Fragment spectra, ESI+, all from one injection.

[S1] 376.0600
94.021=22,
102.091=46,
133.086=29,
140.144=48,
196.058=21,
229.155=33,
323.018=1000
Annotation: Candidate ion formulas, none certain: C16H14N3O6S+ (66% of fragment height). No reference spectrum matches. Retention 3.8 min.

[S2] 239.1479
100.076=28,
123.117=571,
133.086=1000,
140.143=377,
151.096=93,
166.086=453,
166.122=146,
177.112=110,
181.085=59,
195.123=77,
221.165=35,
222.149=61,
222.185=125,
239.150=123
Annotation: [M+H]+ of C10H22O6, probably pentaethylene glycol, OCCOCCOCCOCCOCCO. Likely class: Organooxygen compounds. Retention 3.9 min.
Assigned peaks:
  239.150 = precursor
  195.123 = C8H19O5+ (loss of C2H4O)
  177.112 = C8H17O4+ from *CCOCCOCCOCCO
  151.096 = C6H15O4+ from *OCCOCCOCCO
  133.086 = C6H13O3+ from *CCOCCOCCO
  123.117 = C9H15+ (loss of CH8O6)
Candidates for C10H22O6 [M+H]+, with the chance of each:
  76% pentaethylene glycol, OCCOCCOCCOCCOCCO
  24% other

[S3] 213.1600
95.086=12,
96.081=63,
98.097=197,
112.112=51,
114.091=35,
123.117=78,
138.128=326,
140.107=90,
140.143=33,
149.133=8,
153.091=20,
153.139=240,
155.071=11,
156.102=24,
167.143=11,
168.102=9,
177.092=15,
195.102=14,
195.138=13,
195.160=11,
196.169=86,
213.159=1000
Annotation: Ion formula probably C11H21N2O2+. Retention 3.9 min.
Assigned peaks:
  213.159 = precursor
  156.102 = C8H14NO2+ (loss of C3H7N)
  153.139 = C9H17N2+ (loss of C2H4O2)
  153.091 = C9H13O2+ (loss of C2H8N2)
  140.143 = C9H18N+ (loss of C2H3NO2)
  140.107 = C8H14NO+ (loss of C3H7NO)
  138.128 = C9H16N+ (loss of C2H5NO2)
  123.117 = C9H15+ (loss of C2H6N2O2)
  114.091 = C6H12NO+ (loss of C5H9NO)
  112.112 = C7H14N+ (loss of C4H7NO2)
  98.097 = C6H12N+ (loss of C5H9NO2)
  96.081 = C6H10N+ (loss of C5H11NO2)

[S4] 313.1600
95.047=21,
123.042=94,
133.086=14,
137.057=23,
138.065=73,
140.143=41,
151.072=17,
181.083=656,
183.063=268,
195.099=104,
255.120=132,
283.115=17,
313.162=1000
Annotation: Likely formula C14H26O6 ([M+Na]+, ion C14H26NaO6+). Retention 4.0 min.
Assigned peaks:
  313.162 = precursor
  255.120 = C11H20NaO5+ (loss of C3H6O)
  195.099 = C9H16NaO3+ (loss of C5H10O3)
  183.063 = C7H12NaO4+ (loss of C7H14O2)
  181.083 = C8H14NaO3+ (loss of C6H12O3)
  123.042 = C5H8NaO2+ (loss of C9H18O4)

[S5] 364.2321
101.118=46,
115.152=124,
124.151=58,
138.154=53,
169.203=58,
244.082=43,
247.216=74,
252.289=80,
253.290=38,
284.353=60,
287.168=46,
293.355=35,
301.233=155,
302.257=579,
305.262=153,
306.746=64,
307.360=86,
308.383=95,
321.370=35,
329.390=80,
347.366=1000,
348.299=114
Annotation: Ion formula probably C17H34NO7+. This scan alone may not settle the call. Much of the strong signal is not assigned to this ion. Retention 4.1 min.

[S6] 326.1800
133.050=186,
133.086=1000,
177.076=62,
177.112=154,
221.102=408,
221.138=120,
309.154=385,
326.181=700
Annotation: Tentatively 1,3,6,9,12,15,18-heptaoxacycloicosan-2-one, O=C1OCCOCCOCCOCCOCCOCCO1 (C13H24O8, [M+NH4]+). Retention 4.2 min.
Assigned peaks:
  326.181 = precursor
  309.154 = C13H25O8+ (loss of NH3)
  221.138 = C10H21O5+ (loss of C3H7NO3)
  221.102 = C9H17O6+ (loss of C4H11NO2)
  177.112 = C8H17O4+ (loss of C5H11NO4)
  177.076 = C7H13O5+ (loss of C6H15NO3)
  133.086 = C6H13O3+ (loss of C7H15NO5)
  133.050 = C5H9O4+ (loss of C8H19NO4)
Candidates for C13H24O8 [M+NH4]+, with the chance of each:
  70% 1,3,6,9,12,15,18-heptaoxacycloicosan-2-one, O=C1OCCOCCOCCOCCOCCOCCO1
  5% 1,4,7,10,13,16-hexaoxacyclooctadecane-2-carboxylic acid, O=C(O)C1COCCOCCOCCOCCOCCO1
  25% other

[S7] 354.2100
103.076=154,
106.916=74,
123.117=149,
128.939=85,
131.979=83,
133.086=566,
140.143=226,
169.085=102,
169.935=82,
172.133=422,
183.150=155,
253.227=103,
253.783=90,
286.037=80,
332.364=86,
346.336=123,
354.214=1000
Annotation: Low-mass fragments fit 140.143 C9H18N+, 123.117 C9H15+. Candidate ion formulas, none certain: C15H32NO8+ (49% of fragment height); C19H32NO3S+ (49% of fragment height). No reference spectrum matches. Retention 4.3 min.

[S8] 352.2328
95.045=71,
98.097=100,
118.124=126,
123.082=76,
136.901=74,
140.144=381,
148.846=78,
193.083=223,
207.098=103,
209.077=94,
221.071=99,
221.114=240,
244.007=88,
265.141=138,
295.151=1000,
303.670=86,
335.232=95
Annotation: The ion is C16H34NO7+. This scan alone may not settle the call. Much of the strong signal is not assigned to this ion. Retention 4.3 min.

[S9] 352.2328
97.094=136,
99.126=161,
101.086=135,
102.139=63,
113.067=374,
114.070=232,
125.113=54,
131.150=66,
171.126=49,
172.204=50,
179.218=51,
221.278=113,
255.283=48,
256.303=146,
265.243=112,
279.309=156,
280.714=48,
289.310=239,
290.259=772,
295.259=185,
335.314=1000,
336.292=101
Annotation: The ion is C16H34NO7+. This scan alone may not settle the call. Much of the strong signal is not assigned to this ion. Retention 4.3 min.

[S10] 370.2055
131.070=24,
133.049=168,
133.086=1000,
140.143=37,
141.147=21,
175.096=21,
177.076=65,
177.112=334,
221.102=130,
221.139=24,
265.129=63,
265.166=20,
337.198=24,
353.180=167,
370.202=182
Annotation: Mass differences fit NH3 to 353.180. Candidate ion formulas, none certain: C15H32NO9+ (85% of fragment height). If right, neutral C15H28O9, [M+NH4]+. Under C15H32NO9+: fragment formulas: 353.180 C15H29O9+, 265.129 C11H21O7+, 221.102 C9H17O6+, 177.112 C8H17O4+, 177.076 C7H13O5+, 133.086 C6H13O3+, 133.049 C5H9O4+. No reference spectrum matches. Retention 4.3 min.

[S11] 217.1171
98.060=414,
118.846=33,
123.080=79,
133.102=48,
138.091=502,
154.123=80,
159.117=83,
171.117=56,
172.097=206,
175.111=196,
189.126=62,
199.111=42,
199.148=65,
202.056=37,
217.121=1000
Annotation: Mass differences fit CH3NO to 172.097. Candidate ion formulas, none certain: C9H17N2O4+ (51% of fragment height). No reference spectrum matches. Retention 4.4 min.

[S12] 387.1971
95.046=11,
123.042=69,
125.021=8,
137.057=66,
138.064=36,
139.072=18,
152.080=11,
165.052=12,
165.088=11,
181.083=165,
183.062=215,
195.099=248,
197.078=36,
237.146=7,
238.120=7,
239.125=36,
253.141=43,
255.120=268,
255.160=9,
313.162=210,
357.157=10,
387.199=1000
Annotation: Likely formula C17H32O8 ([M+Na]+, ion C17H32NaO8+). Retention 4.5 min.
Assigned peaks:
  387.199 = precursor
  313.162 = C14H26NaO6+ (loss of C3H6O2)
  255.120 = C11H20NaO5+ (loss of C6H12O3)
  253.141 = C12H22NaO4+ (loss of C5H10O4)
  239.125 = C11H20NaO4+ (loss of C6H12O4)
  197.078 = C8H14NaO4+ (loss of C9H18O4)
  195.099 = C9H16NaO3+ (loss of C8H16O5)
  183.062 = C7H12NaO4+
  181.083 = C8H14NaO3+
  165.088 = C8H14NaO2+
  165.052 = C7H10NaO3+
  139.072 = C6H12NaO2+
  137.057 = C6H10NaO2+
  123.042 = C5H8NaO2+
  95.046 = C4H8NaO+

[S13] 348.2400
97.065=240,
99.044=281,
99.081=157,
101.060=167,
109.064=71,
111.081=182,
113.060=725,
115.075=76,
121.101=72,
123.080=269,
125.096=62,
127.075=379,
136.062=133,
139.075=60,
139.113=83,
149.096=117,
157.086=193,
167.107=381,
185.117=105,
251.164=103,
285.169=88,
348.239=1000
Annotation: Ion formula probably C17H34NO6+. Retention 4.5 min.
Assigned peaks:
  348.239 = precursor
  285.169 = C15H25O5+ (loss of C2H9NO)
  251.164 = C15H23O3+ (loss of C2H11NO3)
  185.117 = C10H17O3+ (loss of C7H17NO3)
  167.107 = C10H15O2+ (loss of C7H19NO4)
  157.086 = C8H13O3+ (loss of C9H21NO3)
  149.096 = C10H13O+ (loss of C7H21NO5)
  139.113 = C9H15O+
  139.075 = C8H11O2+
  127.075 = C7H11O2+
  125.096 = C8H13O+
  123.080 = C8H11O+
  121.101 = C9H13+
  115.075 = C6H11O2+
  113.060 = C6H9O2+
  111.081 = C7H11O+
  109.064 = C7H9O+
  101.060 = C5H9O2+
  99.081 = C6H11O+
  99.044 = C5H7O2+
  97.065 = C6H9O+

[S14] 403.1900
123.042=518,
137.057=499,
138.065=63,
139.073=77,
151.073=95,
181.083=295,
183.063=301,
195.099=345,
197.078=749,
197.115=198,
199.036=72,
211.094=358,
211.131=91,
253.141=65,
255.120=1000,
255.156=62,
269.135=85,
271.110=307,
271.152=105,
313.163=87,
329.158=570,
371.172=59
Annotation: Likely formula C17H32O9 ([M+Na]+, ion C17H32NaO9+). Retention 4.6 min.
Assigned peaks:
  271.152 = C12H24NaO5+ (loss of C5H8O4)
  269.135 = C12H22NaO5+ (loss of C5H10O4)
  255.156 = C12H24NaO4+ (loss of C5H8O5)
  255.120 = C11H20NaO5+ (loss of C6H12O4)
  253.141 = C12H22NaO4+ (loss of C5H10O5)
  211.131 = C10H20NaO3+ (loss of C7H12O6)
  211.094 = C9H16NaO4+ (loss of C8H16O5)
  197.115 = C9H18NaO3+
  197.078 = C8H14NaO4+
  195.099 = C9H16NaO3+
  183.063 = C7H12NaO4+
  181.083 = C8H14NaO3+
  151.073 = C7H12NaO2+
  139.073 = C6H12NaO2+
  137.057 = C6H10NaO2+
  123.042 = C5H8NaO2+

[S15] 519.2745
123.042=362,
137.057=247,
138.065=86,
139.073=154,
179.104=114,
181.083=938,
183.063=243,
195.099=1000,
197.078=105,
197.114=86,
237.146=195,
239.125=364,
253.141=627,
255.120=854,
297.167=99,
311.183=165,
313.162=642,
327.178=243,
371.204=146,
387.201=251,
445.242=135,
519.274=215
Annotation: Candidate ion formulas, none certain: C23H44NaO11+ (100% of fragment height). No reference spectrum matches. Retention 4.6 min.

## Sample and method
Source: Homo sapiens
Instrument: LTQ Orbitrap Velos
Preparation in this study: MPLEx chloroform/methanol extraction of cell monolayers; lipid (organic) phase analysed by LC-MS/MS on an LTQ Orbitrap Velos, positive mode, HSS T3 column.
Sample: time: 12 h; material: primary human airway epithelial cells; treatment: mock infection; method: lipidomics LC-MS/MS positive mode, HSS T3 column, LTQ Orbitrap Velos
Study: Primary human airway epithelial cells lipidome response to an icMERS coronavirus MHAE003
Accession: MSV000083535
